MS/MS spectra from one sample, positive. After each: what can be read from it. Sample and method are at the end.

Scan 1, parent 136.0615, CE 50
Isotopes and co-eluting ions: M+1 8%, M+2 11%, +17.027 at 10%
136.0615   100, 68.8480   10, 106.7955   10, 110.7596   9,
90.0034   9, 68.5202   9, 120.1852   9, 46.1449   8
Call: Tentative composition C5H6N5+. A better scan would help confirm this. Elutes at 835 s.

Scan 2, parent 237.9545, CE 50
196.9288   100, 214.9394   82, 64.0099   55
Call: Reads as inorganic or metal-containing ion. A better scan would help confirm this. Elutes at 835 s.

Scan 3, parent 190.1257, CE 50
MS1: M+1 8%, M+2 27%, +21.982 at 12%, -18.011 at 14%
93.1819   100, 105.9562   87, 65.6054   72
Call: The ion is C9H20NOS+. A better scan would help confirm this. Some main peaks are unassigned, so the spectrum may be mixed. Elutes at 835 s.

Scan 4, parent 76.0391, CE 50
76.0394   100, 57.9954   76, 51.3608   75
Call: Tentative composition C2H6NO2+. A better scan would help confirm this. Some main peaks are unassigned, so the spectrum may be mixed. Elutes at 835 s.

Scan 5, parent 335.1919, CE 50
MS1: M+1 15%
84.0809   100 = C5H10N+, 129.1019   45 = C6H13N2O+, 74.0601   36 = C3H8NO+, 75.0088   31
Call: Tentative composition C13H27N4O6+. Elutes at 836 s.
Possible structures for C13H26N4O6 [M+H]+ (probability): Thr-Lys-Ser, CC(O)C(N)C(=O)NC(CCCCN)C(=O)NC(CO)C(=O)O, p=0.10; Thr-Ser-Lys, CC(O)C(N)C(=O)NC(CO)C(=O)NC(CCCCN)C(=O)O, p=0.05; Lys-Ser-Thr, CC(O)C(NC(=O)C(CO)NC(=O)C(N)CCCCN)C(=O)O, p=0.03; serylthreonyllysine, CC(O)C(NC(=O)C(N)CO)C(=O)NC(CCCCN)C(=O)O, p=0.03; something else, p=0.79

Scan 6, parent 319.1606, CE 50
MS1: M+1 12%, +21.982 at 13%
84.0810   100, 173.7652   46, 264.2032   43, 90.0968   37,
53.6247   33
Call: The ion is C12H23N4O6+. A better scan would help confirm this. Some main peaks are unassigned, so the spectrum may be mixed. Elutes at 836 s.

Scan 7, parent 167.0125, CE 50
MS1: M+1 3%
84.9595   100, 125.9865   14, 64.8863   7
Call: Reads as inorganic or metal-containing ion. A better scan would help confirm this. Elutes at 836 s.

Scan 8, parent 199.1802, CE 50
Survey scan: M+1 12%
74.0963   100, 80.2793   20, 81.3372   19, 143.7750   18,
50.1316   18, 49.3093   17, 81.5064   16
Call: The ion is C11H23N2O+. A better scan would help confirm this. Some main peaks are unassigned, so the spectrum may be mixed. Elutes at 836 s.

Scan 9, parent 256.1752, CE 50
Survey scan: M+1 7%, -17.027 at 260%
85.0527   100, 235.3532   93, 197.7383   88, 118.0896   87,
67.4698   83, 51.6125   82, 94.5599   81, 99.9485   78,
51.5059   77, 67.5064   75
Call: The ion is C10H26NO6+. This ion alone may not settle the call. Some main peaks are unassigned, so the spectrum may be mixed. Elutes at 837 s.

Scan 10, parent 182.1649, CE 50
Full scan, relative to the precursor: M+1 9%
139.1230   100 = C8H15N2+, 48.1538   59
Call: C10H20N3+; most likely C10H19N3 as [M+H]+. No structure assigned. A better scan would help confirm this. Elutes at 837 s.

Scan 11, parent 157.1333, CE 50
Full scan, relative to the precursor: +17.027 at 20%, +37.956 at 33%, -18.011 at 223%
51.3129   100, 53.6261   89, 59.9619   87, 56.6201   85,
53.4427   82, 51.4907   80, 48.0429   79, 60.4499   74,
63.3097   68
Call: Tentative composition C8H17N2O+. A better scan would help confirm this. Some main peaks are unassigned, so the spectrum may be mixed. Elutes at 837 s.

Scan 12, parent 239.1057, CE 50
89.0597   100 = C4H9O2+, 239.1062   51 = precursor, 79.0422   22 = C5H5N+•, 112.9436   22
Call: Tentative composition C8H19N2O4S+. The spectrum may be mixed. Elutes at 837 s.
Possible structures for C8H18N2O4S [M+H]+ (probability): 4-(2-Hydroxyethyl)-1-piperazineethanesulfonic acid, O=S(=O)(O)CCN1CCN(CCO)CC1, p=0.12; something else, p=0.88

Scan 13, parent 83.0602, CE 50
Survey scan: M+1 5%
42.0338   100 = C2H4N+, 83.0602   28 = precursor
Call: The ion is C4H7N2+. A better scan would help confirm this. Elutes at 837 s.

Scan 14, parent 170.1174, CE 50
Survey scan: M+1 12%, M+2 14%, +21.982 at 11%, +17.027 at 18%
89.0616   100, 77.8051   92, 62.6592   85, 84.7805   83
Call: The ion is C9H16NO2+. A better scan would help confirm this. Some main peaks are unassigned, so the spectrum may be mixed. Elutes at 838 s.

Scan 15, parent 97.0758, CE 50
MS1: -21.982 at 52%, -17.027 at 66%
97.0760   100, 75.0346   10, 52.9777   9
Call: The ion is C5H9N2+. A better scan would help confirm this. Elutes at 838 s.

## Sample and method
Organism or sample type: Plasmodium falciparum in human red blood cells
MS platform: Thermo Orbitrap Exploris 240
Run details: health: infected; strain: PfD7-GFP; dose: 41 µM; material: red blood cells; time: 12 h; chromatography: HILIC; Atlantis Premier BEH Z-HILIC (100 x 2.1mm, 1.7um)
Data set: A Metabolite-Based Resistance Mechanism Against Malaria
